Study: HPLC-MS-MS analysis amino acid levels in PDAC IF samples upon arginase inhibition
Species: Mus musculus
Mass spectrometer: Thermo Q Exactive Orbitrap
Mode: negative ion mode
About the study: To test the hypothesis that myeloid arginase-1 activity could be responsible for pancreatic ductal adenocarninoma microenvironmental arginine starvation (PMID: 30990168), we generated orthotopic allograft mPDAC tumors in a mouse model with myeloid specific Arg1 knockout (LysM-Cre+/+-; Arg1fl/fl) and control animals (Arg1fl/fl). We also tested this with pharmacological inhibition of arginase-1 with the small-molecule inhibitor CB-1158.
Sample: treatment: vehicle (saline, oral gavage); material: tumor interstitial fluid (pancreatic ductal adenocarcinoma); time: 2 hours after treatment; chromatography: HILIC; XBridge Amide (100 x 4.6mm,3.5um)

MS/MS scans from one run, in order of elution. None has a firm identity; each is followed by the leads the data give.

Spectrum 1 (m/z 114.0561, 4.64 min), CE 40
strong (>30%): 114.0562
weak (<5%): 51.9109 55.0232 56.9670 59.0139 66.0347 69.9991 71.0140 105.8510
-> Tentative composition C5H8NO2-. Confidence 0.51.
Assigned peaks: 59.0139 C2H3O2- (loss of C3H5N); 66.0347 C4H4N- (loss of CH4O2); 71.0140 C3H3O2- (loss of C2H5N); 114.0562 precursor

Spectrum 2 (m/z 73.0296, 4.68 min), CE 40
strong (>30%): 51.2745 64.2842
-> Tentative composition C3H5O2-. May be an in-source fragment. Much of the strong signal is not assigned to this ion.

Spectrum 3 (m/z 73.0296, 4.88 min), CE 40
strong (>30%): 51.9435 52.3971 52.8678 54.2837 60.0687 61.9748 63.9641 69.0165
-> Tentative composition C3H5O2-. May be an in-source fragment. Much of the strong signal is not assigned to this ion.

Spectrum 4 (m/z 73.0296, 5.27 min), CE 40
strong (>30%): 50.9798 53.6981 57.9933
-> Tentative composition C3H5O2-. May be an in-source fragment. Much of the strong signal is not assigned to this ion.

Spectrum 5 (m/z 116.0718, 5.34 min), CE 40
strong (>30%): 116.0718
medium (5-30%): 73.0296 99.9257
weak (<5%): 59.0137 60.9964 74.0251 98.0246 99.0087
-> The ion is C5H10NO2-.

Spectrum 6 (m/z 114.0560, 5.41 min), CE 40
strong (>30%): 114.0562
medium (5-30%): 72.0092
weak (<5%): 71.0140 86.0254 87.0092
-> C5H8NO2-; most likely C5H9NO2 as [M-H]-. No structure assigned. Confidence 0.87.
Assigned peaks: 71.0140 C3H3O2- (loss of C2H5N); 72.0092 C2H2NO2- (loss of C3H6); 86.0254 C3H4NO2- (loss of C2H4); 114.0562 precursor
Structure candidates for C5H9NO2 [M-H]-, most likely first: 0.19 4-methylazetidine-2-carboxylic acid, CC1CC(C(=O)O)N1; 0.04 Allylglycine, C=CCC(N)C(=O)O; 0.77 other

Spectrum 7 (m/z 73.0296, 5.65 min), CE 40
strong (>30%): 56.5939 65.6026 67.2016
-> Tentative composition C3H5O2-. May be an in-source fragment. Much of the strong signal is not assigned to this ion.

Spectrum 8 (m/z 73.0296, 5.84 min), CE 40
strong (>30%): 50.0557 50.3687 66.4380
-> The ion is C3H5O2-. May be an in-source fragment. Much of the strong signal is not assigned to this ion.

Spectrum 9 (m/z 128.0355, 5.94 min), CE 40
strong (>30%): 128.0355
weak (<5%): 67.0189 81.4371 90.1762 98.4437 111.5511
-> The ion is C5H6NO3-. This scan alone may not settle the call.

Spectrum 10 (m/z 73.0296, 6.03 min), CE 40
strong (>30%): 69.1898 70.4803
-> Tentative composition C3H5O2-. May be an in-source fragment. Much of the strong signal is not assigned to this ion.

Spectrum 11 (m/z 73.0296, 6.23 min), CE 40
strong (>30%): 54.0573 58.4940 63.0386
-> Tentative composition C3H5O2-. May be an in-source fragment. Much of the strong signal is not assigned to this ion.

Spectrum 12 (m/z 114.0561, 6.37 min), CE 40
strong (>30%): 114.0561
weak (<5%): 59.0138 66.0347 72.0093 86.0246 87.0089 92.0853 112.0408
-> The ion is C5H8NO2-.

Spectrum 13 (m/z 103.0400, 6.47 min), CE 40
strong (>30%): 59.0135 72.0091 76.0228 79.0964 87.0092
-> Tentative composition C4H7O3-. Much of the strong signal is not assigned to this ion.

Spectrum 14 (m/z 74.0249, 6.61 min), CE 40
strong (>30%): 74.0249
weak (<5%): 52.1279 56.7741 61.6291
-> The ion is C2H4NO2-. May be an in-source fragment.

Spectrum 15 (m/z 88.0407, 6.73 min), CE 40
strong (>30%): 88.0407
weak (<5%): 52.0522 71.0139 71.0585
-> C3H6NO2-; most likely C3H7NO2 as [M-H]-. No structure assigned. Confidence 0.71.
Assigned peaks: 71.0139 C3H3O2- (loss of NH3); 88.0407 precursor
Structure candidates for C3H7NO2 [M-H]-, most likely first: 0.36 Alanine, CC(N)C(=O)O; 0.64 other

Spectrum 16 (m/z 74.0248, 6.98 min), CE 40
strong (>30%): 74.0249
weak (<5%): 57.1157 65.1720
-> Tentative composition C2H4NO2-. May be an in-source fragment.
